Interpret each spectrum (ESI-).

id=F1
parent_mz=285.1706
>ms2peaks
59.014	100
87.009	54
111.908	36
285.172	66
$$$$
Ion formula probably C15H25O5-. The spectrum may be mixed. tR 2.3 min. Energy setting: 30.
Peaks:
59.014 C2H3O2-
87.009 C3H3O3- (C12H22O2 lost)
285.172 C15H25O5- (precursor)

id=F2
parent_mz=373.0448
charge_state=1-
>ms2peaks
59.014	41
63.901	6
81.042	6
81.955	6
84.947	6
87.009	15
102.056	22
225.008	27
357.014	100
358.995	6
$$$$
Formula candidates: C15H18ClN2O3S2- (77% of fragment height). Top candidate: [M-H]- of C15H19ClN2O3S2. Under C15H18ClN2O3S2-: main product ions: 357.014 C14H14ClN2O3S2-, 225.008 C9H6ClN2O3-, 102.056 C4H8NO2-, 87.009 C3H3O3-, 59.014 C2H3O2-. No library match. The spectrum may be mixed. tR 2.3 min. Energy setting: 30.

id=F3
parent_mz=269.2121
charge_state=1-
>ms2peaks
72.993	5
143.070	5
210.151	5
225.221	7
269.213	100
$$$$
Composition C16H29O3-; not identified further. A better scan would help confirm this. tR 2.3 min. Energy setting: 30.

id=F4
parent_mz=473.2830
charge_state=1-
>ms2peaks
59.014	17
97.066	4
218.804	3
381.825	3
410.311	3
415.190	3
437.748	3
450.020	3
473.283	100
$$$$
Formula: undetermined. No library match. tR 2.3 min. Energy setting: 30.

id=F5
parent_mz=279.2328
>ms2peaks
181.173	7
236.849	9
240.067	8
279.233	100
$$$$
Composition C18H31O2-; not identified further. This ion alone may not settle the call. tR 2.3 min. Energy setting: 30.

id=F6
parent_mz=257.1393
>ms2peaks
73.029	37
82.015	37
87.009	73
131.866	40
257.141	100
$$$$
Ion formula probably C13H21O5-. The spectrum may be mixed. tR 2.3 min. Energy setting: 30.
Peaks:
73.029 C3H5O2- (C10H16O3 lost)
87.009 C3H3O3- (C10H18O2 lost)
257.141 C13H21O5- (precursor)

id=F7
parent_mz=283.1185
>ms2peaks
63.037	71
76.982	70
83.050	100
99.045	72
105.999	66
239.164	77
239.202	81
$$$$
Ion formula probably C14H19O6-. A better scan would help confirm this. The spectrum may be mixed. tR 2.3 min. Energy setting: 30.

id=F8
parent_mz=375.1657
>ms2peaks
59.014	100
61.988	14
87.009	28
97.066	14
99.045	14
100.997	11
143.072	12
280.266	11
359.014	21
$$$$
Ion formula probably C17H27O9-. The spectrum may be mixed. tR 2.3 min. Energy setting: 30.
Peaks:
59.014 C2H3O2-
87.009 C3H3O3-
97.066 C6H9O-
99.045 C5H7O2-
143.072 C7H11O3-

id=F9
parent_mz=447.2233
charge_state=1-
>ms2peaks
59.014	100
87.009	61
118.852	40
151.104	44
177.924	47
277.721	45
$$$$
Ion formula probably C21H35O10-. Some main peaks are unassigned, so the spectrum may be mixed. tR 2.3 min. Energy setting: 30.

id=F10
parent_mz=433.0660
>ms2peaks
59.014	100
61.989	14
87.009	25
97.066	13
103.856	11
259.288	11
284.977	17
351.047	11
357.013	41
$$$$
Formula: undetermined. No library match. The spectrum may be mixed. tR 2.3 min. Energy setting: 30.

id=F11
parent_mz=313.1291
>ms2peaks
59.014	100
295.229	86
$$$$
Ion formula probably C15H21O7-. A better scan would help confirm this. The spectrum may be mixed. tR 2.3 min. Energy setting: 30.
Peaks:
59.014 C2H3O2-

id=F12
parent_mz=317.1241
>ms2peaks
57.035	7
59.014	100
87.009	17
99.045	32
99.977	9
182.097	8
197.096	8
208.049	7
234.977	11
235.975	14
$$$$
Composition C14H21O8-; not identified further. A better scan would help confirm this. The spectrum may be mixed. tR 2.3 min. Energy setting: 30.
Peaks:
57.035 C3H5O-
59.014 C2H3O2-
87.009 C3H3O3-
99.045 C5H7O2-

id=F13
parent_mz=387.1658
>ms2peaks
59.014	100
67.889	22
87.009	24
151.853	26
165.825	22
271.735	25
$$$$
Ion formula probably C18H27O9-. The spectrum may be mixed. tR 2.3 min. Energy setting: 30.
Peaks:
59.014 C2H3O2-
87.009 C3H3O3-

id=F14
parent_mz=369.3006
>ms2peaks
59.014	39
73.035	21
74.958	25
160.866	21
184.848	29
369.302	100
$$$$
Composition C22H41O4-; not identified further. The spectrum may be mixed. tR 2.3 min. Energy setting: 30.

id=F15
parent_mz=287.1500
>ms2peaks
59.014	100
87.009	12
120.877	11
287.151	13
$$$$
Ion formula probably C14H23O6-. The spectrum may be mixed. tR 2.3 min. Energy setting: 30.
Peaks:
59.014 C2H3O2-
87.009 C3H3O3-
287.151 C14H23O6- (precursor)

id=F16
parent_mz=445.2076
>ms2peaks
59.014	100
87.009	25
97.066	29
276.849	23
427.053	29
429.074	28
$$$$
Ion formula probably C21H33O10-. A better scan would help confirm this. The spectrum may be mixed. tR 2.3 min. Energy setting: 30.
Peaks:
59.014 C2H3O2-
87.009 C3H3O3-
97.066 C6H9O-

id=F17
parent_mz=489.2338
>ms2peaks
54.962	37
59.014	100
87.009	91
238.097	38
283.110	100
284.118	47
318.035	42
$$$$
Ion formula probably C23H37O11-. A better scan would help confirm this. Some main peaks are unassigned, so the spectrum may be mixed. The spectrum may be mixed. tR 2.3 min. Energy setting: 30.

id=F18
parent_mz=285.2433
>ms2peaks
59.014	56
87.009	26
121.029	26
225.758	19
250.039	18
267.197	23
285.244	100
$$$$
Ion formula probably C17H33O3-. A better scan would help confirm this. The spectrum may be mixed. tR 2.3 min. Energy setting: 30.

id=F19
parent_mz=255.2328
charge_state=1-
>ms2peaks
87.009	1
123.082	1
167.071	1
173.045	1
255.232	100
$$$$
Composition C16H31O2-; not identified further. A better scan would help confirm this. tR 2.3 min. Energy setting: 30.

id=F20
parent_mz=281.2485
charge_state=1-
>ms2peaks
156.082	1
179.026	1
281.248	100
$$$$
Ion formula probably C18H33O2-. A better scan would help confirm this. tR 2.3 min. Energy setting: 30.

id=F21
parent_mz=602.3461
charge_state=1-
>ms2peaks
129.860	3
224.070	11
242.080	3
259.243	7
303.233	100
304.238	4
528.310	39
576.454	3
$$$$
Ion formula probably C30H53NO9P-. tR 2.3 min. Energy setting: 30.
Peaks:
224.070 C7H15NO5P-
259.243 C19H31-
303.233 C20H31O2-
528.310 C27H47NO7P- (C3H6O2 lost)

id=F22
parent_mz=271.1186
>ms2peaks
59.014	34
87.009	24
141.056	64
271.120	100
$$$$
Ion formula probably C13H19O6-. The spectrum may be mixed. tR 2.3 min. Energy setting: 30.
Peaks:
59.014 C2H3O2-
87.009 C3H3O3- (C10H16O3 lost)
141.056 C7H9O3- (C6H10O3 lost)
271.120 C13H19O6- (precursor)

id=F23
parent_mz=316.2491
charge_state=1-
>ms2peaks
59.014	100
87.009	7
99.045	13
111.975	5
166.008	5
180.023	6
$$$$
Composition C17H34NO4-; not identified further. A better scan would help confirm this. tR 2.3 min. Energy setting: 30.
Peaks:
59.014 C2H3O2-
87.009 C3H3O3-
99.045 C5H7O2-

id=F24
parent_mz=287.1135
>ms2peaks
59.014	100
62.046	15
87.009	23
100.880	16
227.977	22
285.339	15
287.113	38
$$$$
Ion formula probably C13H19O7-. The spectrum may be mixed. tR 2.3 min. Energy setting: 30.
Peaks:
59.014 C2H3O2-
87.009 C3H3O3-
287.113 C13H19O7- (precursor)

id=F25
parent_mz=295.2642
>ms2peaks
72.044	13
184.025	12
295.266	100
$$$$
Composition C19H35O2-; not identified further. A better scan would help confirm this. The spectrum may be mixed. tR 2.3 min. Energy setting: 30.

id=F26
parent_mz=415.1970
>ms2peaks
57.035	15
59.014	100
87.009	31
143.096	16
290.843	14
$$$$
Ion formula probably C20H31O9-. A better scan would help confirm this. The spectrum may be mixed. tR 2.3 min. Energy setting: 30.
Peaks:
57.035 C3H5O-
59.014 C2H3O2-
87.009 C3H3O3-

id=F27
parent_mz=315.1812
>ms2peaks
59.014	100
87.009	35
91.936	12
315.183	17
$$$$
Ion formula probably C16H27O6-. The spectrum may be mixed. tR 2.3 min. Energy setting: 30.
Peaks:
59.014 C2H3O2-
87.009 C3H3O3-
315.183 C16H27O6- (precursor)

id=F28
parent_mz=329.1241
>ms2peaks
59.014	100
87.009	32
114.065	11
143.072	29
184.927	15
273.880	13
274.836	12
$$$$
Ion formula probably C15H21O8-. A better scan would help confirm this. The spectrum may be mixed. tR 2.3 min. Energy setting: 30.
Peaks:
59.014 C2H3O2-
87.009 C3H3O3-
143.072 C7H11O3- (C8H10O5 lost)

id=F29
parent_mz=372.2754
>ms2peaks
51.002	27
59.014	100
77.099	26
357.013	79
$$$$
Ion formula probably C20H38NO5-. Some main peaks are unassigned, so the spectrum may be mixed. The spectrum may be mixed. tR 2.3 min. Energy setting: 30.

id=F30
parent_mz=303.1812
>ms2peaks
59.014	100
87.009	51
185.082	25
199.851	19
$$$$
Ion formula probably C15H27O6-. The spectrum may be mixed. tR 2.3 min. Energy setting: 30.
Peaks:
59.014 C2H3O2-
87.009 C3H3O3-
185.082 C9H13O4- (C6H14O2 lost)

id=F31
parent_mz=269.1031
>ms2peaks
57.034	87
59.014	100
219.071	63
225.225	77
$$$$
Ion formula probably C13H17O6-. The spectrum may be mixed. tR 2.3 min. Energy setting: 30.
Peaks:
57.034 C3H5O-
59.014 C2H3O2-

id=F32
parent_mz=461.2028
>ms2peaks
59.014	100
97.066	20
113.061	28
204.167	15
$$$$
Ion formula probably C21H33O11-. The spectrum may be mixed. tR 2.3 min. Energy setting: 30.
Peaks:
59.014 C2H3O2-
97.066 C6H9O-
113.061 C6H9O2-

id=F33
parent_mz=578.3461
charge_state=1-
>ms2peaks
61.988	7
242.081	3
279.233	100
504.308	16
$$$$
A weak lead: LPC 18:2, C26H50NO7P, [M+CH3COO]-. tR 2.3 min. Energy setting: 30.
Peaks:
279.233 C18H31O2-
504.308 C25H47NO7P- (C3H6O2 lost)

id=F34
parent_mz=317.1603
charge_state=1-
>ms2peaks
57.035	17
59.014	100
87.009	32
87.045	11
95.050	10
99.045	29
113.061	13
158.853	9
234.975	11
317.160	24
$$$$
Ion formula probably C15H25O7-. The spectrum may be mixed. tR 2.3 min. Energy setting: 30.
Peaks:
57.035 C3H5O-
59.014 C2H3O2-
87.009 C3H3O3-
87.045 C4H7O2-
95.050 C6H7O-
99.045 C5H7O2-
113.061 C6H9O2-
317.160 C15H25O7- (precursor)

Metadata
Species: Caenorhabditis elegans
Mass spectrometer: Thermo Orbitrap ID-X Tribrid
Material: whole worms (day 1 adults)
Time: day 1 adult
Genotype: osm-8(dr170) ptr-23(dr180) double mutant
Method: negative mode lipidomics, C18
Medium: NGM plates with OP50, 51 mM NaCl
Sample: sample source: C.Elegans tissue
Data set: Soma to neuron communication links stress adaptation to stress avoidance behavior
